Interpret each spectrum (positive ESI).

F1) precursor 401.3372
Main peaks (10-100%): m/z 282.279 [C18H36NO+] / 345.143
Other peaks (0-10%): m/z 401.336 [C22H45N2O4+ (precursor)]
-> [M+H]+ of C22H44N2O4; a weak lead is CCCCCCCCCCCCCCCC(=O)NCCN(CCO)CC(=O)O or something close to it. Likely class: Carboxylic acids and derivatives. Estimated probability 0.53. tR 369 s.
Candidates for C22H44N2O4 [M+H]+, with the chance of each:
  0.53 CCCCCCCCCCCCCCCC(=O)NCCN(CCO)CC(=O)O
  0.47 something else

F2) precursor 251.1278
Main peaks (10-100%): m/z 95.085 [C7H11+] / 105.070 [C8H9+] / 133.065 [C9H9O+]
Other peaks (0-10%): m/z 57.070 [C4H9+] / 67.055 [C5H7+] / 69.070 [C5H9+] / 71.086 [C5H11+] / 81.070 [C6H9+] / 93.070 [C7H9+] / 109.101 [C8H13+] / 121.101 [C9H13+] / 169.159 / 195.129
-> C14H19O4+; most likely C14H18O4 as [M+H]+. No structure assigned. Estimated probability 0.70. tR 381 s.

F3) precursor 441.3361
Main peaks (10-100%): m/z 69.070 [C5H9+] / 81.070 [C6H9+] / 95.086 [C7H11+] / 107.086 [C8H11+] / 109.101 [C8H13+] / 151.039 [C8H7O3+] / 180.990 / 182.994 / 195.174 [C13H23O+] / 197.117 [C11H17O3+] / 267.119 / 381.188 / 423.325 [C29H43O2+ (H2O lost)] / 441.337 [C29H45O3+ (precursor)]
-> Composition C29H45O3+; not identified further. Estimated probability 0.99. tR 364 s.

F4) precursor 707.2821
Main peaks (10-100%): m/z 87.044 [C4H7O2+] / 89.060 / 105.033 [C7H5O+] / 365.135 [C20H22NaO5+]
Other peaks (0-10%): m/z 73.029 [C3H5O2+] / 133.086 / 163.075 [C10H11O2+] / 232.191 / 242.013 / 246.207 / 441.942
-> Tentative composition C40H44NaO10+. A better scan would help confirm this. Estimated probability 0.77. tR 385 s.

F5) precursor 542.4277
Main peaks (10-100%): m/z 57.070 [C4H9+] / 71.086 [C5H11+] / 85.101 [C6H13+] / 89.060 [C4H9O2+] / 133.086 [C6H13O3+] / 177.112 [C8H17O4+]
Other peaks (0-10%): m/z 73.029 [C3H5O2+] / 73.065 [C4H9O+] / 87.044 [C4H7O2+] / 97.101 [C7H13+] / 99.117 [C7H15+] / 117.091 [C6H13O2+] / 121.065 [C8H9O+]
-> [M+NH4]+ of C27H56O9; a weak lead is CCCCCCCCCCCOCCOCCOCCOCCOCCOCCOCCOCCO or something close to it. Likely class: Organooxygen compounds. Estimated probability 0.60. tR 388 s.
Candidates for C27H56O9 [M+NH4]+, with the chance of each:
  0.60 CCCCCCCCCCCOCCOCCOCCOCCOCCOCCOCCOCCO
  0.40 something else

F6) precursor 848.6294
Main peaks (10-100%): m/z 59.050 [C3H7O+] / 117.091 [C6H13O2+] / 175.133 [C9H19O3+]
Other peaks (0-10%): m/z 57.034 [C3H5O+] / 115.075 [C6H11O2+]
-> Likely CC(O)COC(C)COC(C)COC(C)COC(C)COC(C)COC(C)COC(C)COC(C)COC(C)COC(C)COC(C)COC(C)COC(C)CO (C42H86O15, [M+NH4]+). Likely class: Organooxygen compounds. Estimated probability 0.78. tR 386 s.
Candidates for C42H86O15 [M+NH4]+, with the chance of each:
  0.78 CC(O)COC(C)COC(C)COC(C)COC(C)COC(C)COC(C)COC(C)COC(C)COC(C)COC(C)COC(C)COC(C)COC(C)CO
  0.22 something else

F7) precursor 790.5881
Main peaks (10-100%): m/z 59.050 [C3H7O+] / 117.091 [C6H13O2+] / 175.133 [C9H19O3+]
Other peaks (0-10%): m/z 57.034 [C3H5O+] / 115.075 [C6H11O2+]
-> Likely CC(O)COC(C)COC(C)COC(C)COC(C)COC(C)COC(C)COC(C)COC(C)COC(C)COC(C)COC(C)COC(C)CO (C39H80O14, [M+NH4]+). Likely class: Organooxygen compounds. Estimated probability 0.77. tR 369 s.
Candidates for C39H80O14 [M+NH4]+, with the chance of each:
  0.77 CC(O)COC(C)COC(C)COC(C)COC(C)COC(C)COC(C)COC(C)COC(C)COC(C)COC(C)COC(C)COC(C)CO
  0.23 something else

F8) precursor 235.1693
Main peaks (10-100%): m/z 57.070 [C4H9+ from *C(C)(C)C] / 179.106 [C11H15O2+ from *c1cc(C=O)cc(C(C)(C)C)c1O] / 235.169 [C15H23O2+ (precursor)]
Other peaks (0-10%): m/z 67.054 [C5H7+] / 81.070 [C6H9+] / 95.085 [C7H11+] / 105.034 [C7H5O+ benzoyl] / 107.086 [C8H11+] / 109.101 [C8H13+] / 119.085 [C9H11+] / 121.101 [C9H13+] / 123.044 [C7H7O2+] / 133.101 [C10H13+] / 217.195
-> Likely 3,5-Ditert-butyl-4-hydroxybenzaldehyde, CC(C)(C)c1cc(C=O)cc(C(C)(C)C)c1O (C15H22O2, [M+H]+). Estimated probability 0.84. tR 380 s.
Candidates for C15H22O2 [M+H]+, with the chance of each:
  0.84 3,5-Ditert-butyl-4-hydroxybenzaldehyde, CC(C)(C)c1cc(C=O)cc(C(C)(C)C)c1O
  0.06 3,5-Di-tert-butylsalicylaldehyde, CC(C)(C)c1cc(C=O)c(O)c(C(C)(C)C)c1
  0.10 something else

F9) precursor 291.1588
Main peaks (10-100%): m/z 245.190 / 291.159 [C17H23O4+ (precursor)]
Other peaks (0-10%): m/z 57.070 [C4H9+] / 69.070 [C5H9+] / 79.054 [C6H7+] / 81.070 [C6H9+] / 91.054 [C7H7+] / 117.070 [C9H9+] / 129.070 [C10H9+] / 131.086 [C10H11+] / 135.044 [C8H7O2+] / 141.070 [C11H9+] / 145.065 [C10H9O+] / 183.117 [C14H15+]
-> Tentative composition C17H23O4+. Estimated probability 0.63. tR 386 s.

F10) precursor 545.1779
Main peaks (10-100%): m/z 105.034 [C7H5O+] / 119.049 [C8H7O+] / 147.044 [C9H7O2+] / 149.060 [C9H9O2+] / 423.140 [C20H27N2O4S2+] / 545.178 [C27H33N2O6S2+ (precursor)]
Other peaks (0-10%): m/z 73.029 [C3H5O2+] / 89.060 / 99.044 [C5H7O2+] / 133.086 / 141.091 [C8H13O2+] / 191.071 [C11H11O3+] / 429.262 / 512.140
-> Tentative composition C27H33N2O6S2+. The call may need more than this one scan. Estimated probability 0.58. tR 365 s.

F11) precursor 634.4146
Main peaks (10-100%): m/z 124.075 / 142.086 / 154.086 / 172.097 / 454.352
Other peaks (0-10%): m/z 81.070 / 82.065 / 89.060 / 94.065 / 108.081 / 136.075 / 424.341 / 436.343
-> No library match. Candidate ion formulas, none certain: C32H60NO11+ 0.42. Mass differences fit C6H12O6 to 454.352. Small ions: 172.097 C8H14NO3+, 154.086 C8H12NO2+, 142.086 C7H12NO2+, 124.075 C7H10NO+, 94.065 C6H8N+, 89.060 C4H9O2+, 82.065 C5H8N+, 81.070 C6H9+. tR 384 s.

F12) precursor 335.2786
Main peaks (10-100%): m/z 57.070 [C4H9+] / 71.086 [C5H11+] / 81.070 [C6H9+] / 85.101 [C6H13+] / 89.060 / 95.085 [C7H11+] / 105.033 / 109.101 [C8H13+] / 133.086
Other peaks (0-10%): m/z 69.070 [C5H9+] / 93.070 [C7H9+] / 107.085 [C8H11+] / 197.012 / 317.211
-> [M+H]+ of C18H38O5; a weak lead is 2-[2-[2-(2-decoxyethoxy)ethoxy]ethoxy]ethanol, CCCCCCCCCCOCCOCCOCCOCCO or something close to it. Likely class: Organooxygen compounds. Estimated probability 0.65. tR 381 s.
Candidates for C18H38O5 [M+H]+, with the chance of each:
  0.65 2-[2-[2-(2-decoxyethoxy)ethoxy]ethoxy]ethanol, CCCCCCCCCCOCCOCCOCCOCCO
  0.35 something else

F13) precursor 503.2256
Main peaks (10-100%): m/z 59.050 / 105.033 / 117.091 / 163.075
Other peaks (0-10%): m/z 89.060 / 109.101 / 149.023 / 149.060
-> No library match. Candidate ion formulas, none certain: C25H36NaO9+ 0.08. Small ions: 117.091 C6H13O2+, 89.060 C4H9O2+, 59.050 C3H7O+. tR 365 s.

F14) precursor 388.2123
Main peaks (10-100%): m/z 56.050 [C3H6N+] / 57.070 [C4H9+] / 69.070 [C5H9+] / 72.045 [C3H6NO+] / 74.060 [C3H8NO+] / 83.086 [C6H11+] / 84.044 [C4H6NO+] / 86.060 [C4H8NO+] / 102.055 [C4H8NO2+] / 114.055 [C5H8NO2+] / 118.050 [C4H8NO3+] / 340.284 / 353.291 / 370.297
-> Tentative composition C22H30NO5+. A better scan would help confirm this. Estimated probability 0.62. tR 386 s.

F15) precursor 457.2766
Main peaks (10-100%): m/z 149.060 [C9H9O2+] / 291.159 / 457.276 [C22H42NaO8+ (precursor)]
Other peaks (0-10%): m/z 69.070 [C5H9+] / 71.086 [C5H11+] / 81.070 [C6H9+] / 95.085 [C7H11+] / 105.033 [C7H5O+] / 109.101 [C8H13+] / 119.085 [C9H11+] / 133.101 [C10H13+] / 163.075 [C10H11O2+] / 265.142 / 439.319
-> [M+Na]+ of C22H42O8; best candidate, uncertain: Bis[2-(2-butoxyethoxy)ethyl] hexandioate, CCCCOCCOCCOC(=O)CCCCC(=O)OCCOCCOCCCC. Another ion of the same compound would help confirm this. Estimated probability 0.60. tR 387 s.

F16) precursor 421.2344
Main peaks (10-100%): m/z 55.055 [C4H7+] / 152.995 [C3H6O5P+] / 162.979 [C4H4O5P+] / 180.990 [C4H6O6P+] / 235.037 [C8H12O6P+]
Other peaks (0-10%): m/z 83.086 [C6H11+] / 95.085 [C7H11+] / 135.020 [C4H8O3P+] / 153.032 [C4H10O4P+] / 159.117 [C12H15+] / 199.000 [C4H8O7P+] / 237.052 [C8H14O6P+] / 291.099 [C12H20O6P+] / 309.110 [C12H22O7P+]
-> Tentative composition C20H38O7P+. Another ion of the same compound would help confirm this. Estimated probability 0.72. tR 364 s.

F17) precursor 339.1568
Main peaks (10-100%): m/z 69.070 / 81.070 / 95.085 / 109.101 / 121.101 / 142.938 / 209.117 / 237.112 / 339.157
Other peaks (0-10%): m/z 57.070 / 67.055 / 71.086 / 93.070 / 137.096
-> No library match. No formula scored well. Small ions: 137.096 C9H13O+, 121.101 C9H13+, 109.101 C8H13+, 95.085 C7H11+, 93.070 C7H9+, 81.070 C6H9+, 71.086 C5H11+, 69.070 C5H9+, 67.055 C5H7+, 57.070 C4H9+. tR 382 s.

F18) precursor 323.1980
Main peaks (10-100%): m/z 137.000 [C3H6O4P+] / 155.010 [C3H8O5P+] / 211.073 [C7H16O5P+]
Other peaks (0-10%): m/z 267.135 [C11H24O5P+ (C4H8 lost)]
-> Likely butyl 3-dibutoxyphosphorylpropanoate, CCCCOC(=O)CCP(=O)(OCCCC)OCCCC (C15H31O5P, [M+H]+). Likely class: Organic phosphonic acids and derivatives. Estimated probability 0.73. tR 375 s.
Candidates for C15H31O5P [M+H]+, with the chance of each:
  0.73 butyl 3-dibutoxyphosphorylpropanoate, CCCCOC(=O)CCP(=O)(OCCCC)OCCCC
  0.27 something else

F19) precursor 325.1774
Main peaks (10-100%): m/z 98.984 [H4O4P+] / 138.979 [C2H4O5P+] / 156.990 [C2H6O6P+] / 213.052 [C6H14O6P+]
Other peaks (0-10%): m/z 307.263
-> C14H30O6P+; most likely C14H29O6P as [M+H]+. No structure assigned. Likely class: Organic phosphonic acids and derivatives. Estimated probability 0.89. tR 381 s.

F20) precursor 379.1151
Main peaks (10-100%): m/z 71.086 [C5H11+] / 89.060 [C4H9O2+] / 105.034 [C7H5O+] / 163.075 [C10H11O2+] / 379.115 [C17H24KO7+ (precursor)]
Other peaks (0-10%): m/z 57.070 [C4H9+] / 69.070 [C5H9+] / 81.070 [C6H9+] / 85.101 [C6H13+] / 97.065 [C6H9O+] / 99.044 [C5H7O2+] / 109.101 [C8H13+] / 133.086 [C6H13O3+] / 338.110
-> Tentative composition C17H24KO7+. Another ion of the same compound would help confirm this. Estimated probability 0.55. tR 378 s.

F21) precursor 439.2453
Main peaks (10-100%): m/z 55.055 [C4H7+] / 69.070 [C5H9+] / 81.070 [C6H9+] / 93.070 [C7H9+] / 95.086 [C7H11+] / 97.101 [C7H13+] / 107.086 [C8H11+] / 109.101 [C8H13+] / 121.101 [C9H13+] / 125.096 [C8H13O+] / 145.101 [C11H13+] / 162.979 / 180.989 / 235.036
-> Tentative composition C25H36NaO5+. Another ion of the same compound would help confirm this. Estimated probability 0.75. tR 367 s.

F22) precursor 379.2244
Main peaks (10-100%): m/z 175.015 [C8H8KO2+] / 193.026 [C8H10KO3+] / 249.088 [C12H18KO3+]
Other peaks (0-10%): m/z 305.151 [C16H26KO3+ (C4H10O lost)] / 323.162 [C16H28KO4+ (C4H8 lost)]
-> Tentative composition C20H36KO4+. Another ion of the same compound would help confirm this. Estimated probability 0.67. tR 369 s.

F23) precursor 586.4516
Main peaks (10-100%): m/z 57.070 [C4H9+] / 71.086 [C5H11+] / 85.101 [C6H13+] / 87.044 [C4H7O2+] / 89.060 [C4H9O2+] / 133.086 [C6H13O3+] / 177.112 [C8H17O4+]
Other peaks (0-10%): m/z 73.065 [C4H9O+] / 97.101 [C7H13+] / 99.117 [C7H15+] / 117.091 [C6H13O2+]
-> [M+NH4]+ of C29H60O10; a weak lead is CCCCCCCCCCCOCCOCCOCCOCCOCCOCCOCCOCCOCCO or something close to it. Likely class: Organooxygen compounds. Estimated probability 0.60. tR 387 s.
Candidates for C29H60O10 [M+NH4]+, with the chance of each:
  0.60 CCCCCCCCCCCOCCOCCOCCOCCOCCOCCOCCOCCOCCO
  0.40 something else

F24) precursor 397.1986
Main peaks (10-100%): m/z 96.044 / 397.198 [C22H30NaO5+ (precursor)]
Other peaks (0-10%): m/z 55.055 [C4H7+] / 67.054 [C5H7+] / 69.070 [C5H9+] / 81.070 [C6H9+] / 83.086 [C6H11+] / 95.085 [C7H11+] / 97.048 / 97.101 [C7H13+] / 107.086 [C8H11+] / 119.085 [C9H11+] / 125.096 [C8H13O+] / 133.064 [C9H9O+]
-> Tentative composition C22H30NaO5+. Estimated probability 0.59. tR 367 s.

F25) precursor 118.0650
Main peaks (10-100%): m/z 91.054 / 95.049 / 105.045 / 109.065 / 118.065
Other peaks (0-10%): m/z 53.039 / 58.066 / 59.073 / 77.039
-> Composition C8H8N+; not identified further. tR 371 s.

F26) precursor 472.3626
Main peaks (10-100%): m/z 93.070 [C7H9+] / 124.076 [C7H10NO+] / 142.086 [C7H12NO2+] / 154.086 [C8H12NO2+]
Other peaks (0-10%): m/z 81.070 [C6H9+] / 82.065 [C5H8N+] / 94.065 [C6H8N+] / 107.085 [C8H11+] / 108.081 [C7H10N+] / 136.076 [C8H10NO+] / 172.097 [C8H14NO3+] / 436.342 [C26H46NO4+ (2 H2O lost)] / 454.352 [C26H48NO5+ (H2O lost)]
-> A weak lead: Cer 26:2;O5, C26H49NO6, [M+H]+. Estimated probability 0.57. tR 386 s.

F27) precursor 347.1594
Main peaks (10-100%): m/z 155.068 [C6H12NaO3+] / 235.034 [C6H13NaO6P+] / 291.096 [C10H21NaO6P+ (C4H8 lost)] / 347.158 [C14H29NaO6P+ (precursor)]
Other peaks (0-10%): m/z 81.070 [C6H9+] / 83.086 [C6H11+] / 95.085 [C7H11+] / 105.033 [C7H5O+] / 107.086 [C8H11+] / 109.102 [C8H13+] / 119.086 [C9H11+] / 147.117 [C11H15+] / 260.803 / 329.247
-> C14H29NaO6P+; most likely C14H29O6P as [M+Na]+. No structure assigned. Estimated probability 0.89. tR 381 s.
Candidates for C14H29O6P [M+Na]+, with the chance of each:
  0.17 CCCCOC(=O)COP(=O)(OCCCC)OCCCC (in silico)
  0.83 something else

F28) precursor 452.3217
Main peaks (10-100%): m/z 55.055 [C4H7+] / 57.070 [C4H9+] / 89.060 [C4H9O2+] / 107.070 [C4H11O3+] / 111.044 [C6H7O2+] / 145.122 [C8H17O2+] / 155.070 [C8H11O3+] / 157.086 [C8H13O3+] / 163.133 [C8H19O3+] / 173.081 [C8H13O4+] / 217.108 [C10H17O5+] / 255.160 / 317.196 / 331.153
-> [M+NH4]+ of C22H42O8; best candidate, uncertain: Bis[2-(2-butoxyethoxy)ethyl] hexandioate, CCCCOCCOCCOC(=O)CCCCC(=O)OCCOCCOCCCC. Estimated probability 0.70. tR 388 s.
Candidates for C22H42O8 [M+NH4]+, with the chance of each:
  0.70 Bis[2-(2-butoxyethoxy)ethyl] hexandioate, CCCCOCCOCCOC(=O)CCCCC(=O)OCCOCCOCCCC
  0.03 bis[2-(2-butoxyethoxy)ethyl] 2-propylpropanedioate, CCCCOCCOCCOC(=O)C(CCC)C(=O)OCCOCCOCCCC
  0.27 something else

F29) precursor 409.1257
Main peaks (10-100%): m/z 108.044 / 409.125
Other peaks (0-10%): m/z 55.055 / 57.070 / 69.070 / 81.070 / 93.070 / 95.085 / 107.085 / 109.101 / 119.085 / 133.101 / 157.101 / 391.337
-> Tentative composition C21H22NaO7+. tR 373 s.

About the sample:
MS platform: Q Exactive
Method: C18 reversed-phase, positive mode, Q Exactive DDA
Run type: blank
Dataset: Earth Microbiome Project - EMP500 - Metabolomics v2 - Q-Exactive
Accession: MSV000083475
